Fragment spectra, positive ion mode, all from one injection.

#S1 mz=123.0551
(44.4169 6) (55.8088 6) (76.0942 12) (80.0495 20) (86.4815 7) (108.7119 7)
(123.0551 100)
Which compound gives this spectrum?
The ion is C6H7N2O+. A better scan would help confirm this. Observed at 45 s. Collision energy 50.

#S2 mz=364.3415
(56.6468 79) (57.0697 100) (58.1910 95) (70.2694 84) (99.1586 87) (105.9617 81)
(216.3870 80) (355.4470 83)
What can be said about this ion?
The ion is C20H46NO4+. A better scan would help confirm this. Much of the strong signal is not assigned to this ion. Observed at 45 s. Collision energy 50.

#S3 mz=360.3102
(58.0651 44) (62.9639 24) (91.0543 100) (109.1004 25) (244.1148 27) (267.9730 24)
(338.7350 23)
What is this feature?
Best ion formula, uncertain: C20H42NO4+. Observed at 46 s. Collision energy 50.
Assigned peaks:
- 58.0651 C3H8N+
- 91.0543 C7H7+
- 109.1004 C8H13+

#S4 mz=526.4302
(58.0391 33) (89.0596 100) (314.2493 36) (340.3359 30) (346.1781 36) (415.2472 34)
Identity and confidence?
The ion is C27H60NO8+. A better scan would help confirm this. Much of the strong signal is not assigned to this ion. Observed at 44 s. Collision energy 50.

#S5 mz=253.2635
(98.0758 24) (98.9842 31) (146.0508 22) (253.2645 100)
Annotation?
Best ion formula, uncertain: C16H33N2+. A better scan would help confirm this. Observed at 45 s. Collision energy 50.

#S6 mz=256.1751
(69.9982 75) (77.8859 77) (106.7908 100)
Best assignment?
The ion is C10H26NO6+. A better scan would help confirm this. Much of the strong signal is not assigned to this ion. Observed at 45 s. Collision energy 50.

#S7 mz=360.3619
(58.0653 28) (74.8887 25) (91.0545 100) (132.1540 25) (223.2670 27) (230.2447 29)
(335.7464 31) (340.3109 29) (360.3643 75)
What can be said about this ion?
[M]+ of C25H46N; a weak lead is Cetalkonium, CCCCCCCCCCCCCCCC[N+](C)(C)Cc1ccccc1 or something close to it. Observed at 44 s. Collision energy 50.

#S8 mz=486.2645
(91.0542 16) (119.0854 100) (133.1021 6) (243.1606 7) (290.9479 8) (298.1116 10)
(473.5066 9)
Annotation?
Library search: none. No confident formula. Observed at 46 s. Collision energy 50.

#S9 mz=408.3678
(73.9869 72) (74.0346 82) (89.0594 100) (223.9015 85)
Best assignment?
Best ion formula, uncertain: C22H50NO5+. A better scan would help confirm this. Observed at 45 s. Collision energy 50.

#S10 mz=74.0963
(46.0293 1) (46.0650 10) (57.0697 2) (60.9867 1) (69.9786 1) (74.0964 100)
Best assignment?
The ion is C4H12N+. Observed at 44 s. Collision energy 50.
Assigned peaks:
- 46.0650 C2H8N+ loss of C2H4
- 57.0697 C4H9+ loss of NH3
- 74.0964 C4H12N+ precursor

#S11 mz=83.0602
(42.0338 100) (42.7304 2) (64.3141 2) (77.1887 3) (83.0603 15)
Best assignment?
The ion is C4H7N2+. A better scan would help confirm this. Observed at 45 s. Collision energy 50.
Assigned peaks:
- 42.0338 C2H4N+ loss of C2H3N
- 83.0603 C4H7N2+ precursor

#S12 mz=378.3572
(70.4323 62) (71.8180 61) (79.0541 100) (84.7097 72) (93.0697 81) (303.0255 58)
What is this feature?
The ion is C21H48NO4+. A better scan would help confirm this. Much of the strong signal is not assigned to this ion. The spectrum may be mixed. Observed at 46 s. Collision energy 50.

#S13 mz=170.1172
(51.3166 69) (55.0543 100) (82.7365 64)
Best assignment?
The ion is C9H16NO2+. A better scan would help confirm this. Observed at 44 s. Collision energy 50.

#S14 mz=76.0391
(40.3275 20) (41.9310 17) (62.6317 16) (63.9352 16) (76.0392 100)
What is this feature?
Best ion formula, uncertain: C2H6NO2+. A better scan would help confirm this. Observed at 44 s. Collision energy 50.

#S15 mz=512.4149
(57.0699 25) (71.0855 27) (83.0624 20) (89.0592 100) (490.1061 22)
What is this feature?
C26H58NO8+; most likely C26H54O8 as [M+NH4]+. No structure assigned. Class: Organooxygen compounds. Observed at 45 s. Collision energy 50.
Chance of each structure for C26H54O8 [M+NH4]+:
- Dodecylheptaglycol, CCCCCCCCCCCCOCCOCCOCCOCCOCCOCCOCCO (26%)
- CCCCCCCCOCCOCCOCCOCCOCCOCCOCCOCCCC (5%)
- not listed (69%)
Assigned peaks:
- 57.0699 C4H9+
- 71.0855 C5H11+
- 89.0592 C4H9O2+

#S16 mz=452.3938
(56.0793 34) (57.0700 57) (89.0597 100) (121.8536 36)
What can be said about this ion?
[M+NH4]+ of C24H50O6; a weak lead is CCCCCCCCCCCCCCOCCOCCOCCOCCOCCO or something close to it. Class: Organooxygen compounds. A better scan would help confirm this. Observed at 45 s. Collision energy 50.
Chance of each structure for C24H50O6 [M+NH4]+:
- CCCCCCCCCCCCCCOCCOCCOCCOCCOCCO (50%)
- not listed (50%)
Assigned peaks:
- 57.0700 C4H9+

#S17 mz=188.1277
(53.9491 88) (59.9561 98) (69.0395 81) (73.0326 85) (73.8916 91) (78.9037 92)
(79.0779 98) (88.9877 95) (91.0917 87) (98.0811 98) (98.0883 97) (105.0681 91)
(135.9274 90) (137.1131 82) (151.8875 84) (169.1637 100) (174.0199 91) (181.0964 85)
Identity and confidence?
Best ion formula, uncertain: C9H18NO3+. A better scan would help confirm this. Much of the strong signal is not assigned to this ion. Observed at 44 s. Collision energy 50.

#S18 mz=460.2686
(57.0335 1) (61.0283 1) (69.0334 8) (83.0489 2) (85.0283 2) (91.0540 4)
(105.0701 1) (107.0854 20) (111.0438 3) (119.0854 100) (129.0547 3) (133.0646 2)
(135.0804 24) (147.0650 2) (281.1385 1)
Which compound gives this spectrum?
Best ion formula, uncertain: C26H38NO6+. A better scan would help confirm this. Observed at 45 s. Collision energy 50.
Assigned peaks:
- 69.0334 C4H5O+
- 91.0540 C7H7+
- 107.0854 C8H11+
- 119.0854 C9H11+
- 135.0804 C9H11O+

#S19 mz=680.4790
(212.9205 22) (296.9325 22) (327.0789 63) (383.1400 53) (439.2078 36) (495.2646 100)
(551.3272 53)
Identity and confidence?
Tentatively Tris(2,4-di-tert-butylphenyl)phosphate, CC(C)(C)c1ccc(OP(=O)(Oc2ccc(C(C)(C)C)cc2C(C)(C)C)Oc2ccc(C(C)(C)C)cc2C(C)(C)C)c(C(C)(C)C)c1 (C42H63O4P, [M+NH4]+). Class: Organic phosphoric acids and derivatives. Another ion of the same compound would help confirm this. Observed at 44 s. Collision energy 50.
Assigned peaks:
- 383.1400 C22H24O4P+
- 495.2646 C30H40O4P+
- 551.3272 C34H48O4P+

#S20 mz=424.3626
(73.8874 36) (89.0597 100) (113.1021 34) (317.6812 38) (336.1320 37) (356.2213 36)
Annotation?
Best ion formula, uncertain: C22H50NO6+. A better scan would help confirm this. Much of the strong signal is not assigned to this ion. Observed at 46 s. Collision energy 50.

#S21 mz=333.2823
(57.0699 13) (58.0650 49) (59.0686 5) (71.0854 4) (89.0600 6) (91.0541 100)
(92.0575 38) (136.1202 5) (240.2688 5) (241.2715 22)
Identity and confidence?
The ion is C18H38NO4+. The selected precursor is its M+1 isotope peak. The spectrum may be mixed. Observed at 47 s. Collision energy 50.

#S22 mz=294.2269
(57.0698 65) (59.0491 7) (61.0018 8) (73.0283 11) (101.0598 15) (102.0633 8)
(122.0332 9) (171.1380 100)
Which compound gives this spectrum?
The ion is C14H32NO5+. Much of the strong signal is not assigned to this ion. Observed at 46 s. Collision energy 50.

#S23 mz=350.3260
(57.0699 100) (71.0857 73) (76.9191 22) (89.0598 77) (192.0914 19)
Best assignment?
C19H44NO4+; most likely C19H40O4 as [M+NH4]+. No structure assigned. Class: Organooxygen compounds. Observed at 45 s. Collision energy 50.
Chance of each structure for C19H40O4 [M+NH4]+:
- 2-[2-(2-tridecoxyethoxy)ethoxy]ethanol, CCCCCCCCCCCCCOCCOCCOCCO (36%)
- 2-[2-[2-(11-methyldodecoxy)ethoxy]ethoxy]ethanol, CC(C)CCCCCCCCCCOCCOCCOCCO (8%)
- not listed (56%)
Assigned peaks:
- 57.0699 C4H9+
- 71.0857 C5H11+

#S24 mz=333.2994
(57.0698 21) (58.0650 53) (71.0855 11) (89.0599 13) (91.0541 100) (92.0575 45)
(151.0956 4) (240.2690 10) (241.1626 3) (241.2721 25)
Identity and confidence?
[M+H]+ of C19H40O4; a weak lead is 2-[2-(2-tridecoxyethoxy)ethoxy]ethanol, CCCCCCCCCCCCCOCCOCCOCCO or something close to it. The spectrum may be mixed. Observed at 46 s. Collision energy 50.
Chance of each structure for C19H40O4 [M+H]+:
- 2-[2-(2-tridecoxyethoxy)ethoxy]ethanol, CCCCCCCCCCCCCOCCOCCOCCO (52%)
- 2-[2-[2-(11-methyldodecoxy)ethoxy]ethoxy]ethanol, CC(C)CCCCCCCCCCOCCOCCOCCO (3%)
- not listed (45%)
Assigned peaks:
- 57.0698 C4H9+
- 71.0855 C5H11+
- 91.0541 C7H7+
- 151.0956 C6H15O4+

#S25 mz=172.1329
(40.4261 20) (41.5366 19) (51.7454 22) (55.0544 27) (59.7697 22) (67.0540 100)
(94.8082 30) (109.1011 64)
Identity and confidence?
The ion is C9H18NO2+. Observed at 44 s. Collision energy 50.
Assigned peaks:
- 55.0544 C4H7+
- 67.0540 C5H7+
- 109.1011 C8H13+ loss of CH5NO2

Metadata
Acquired on: Thermo Orbitrap Exploris 240
Run type: blank
Study: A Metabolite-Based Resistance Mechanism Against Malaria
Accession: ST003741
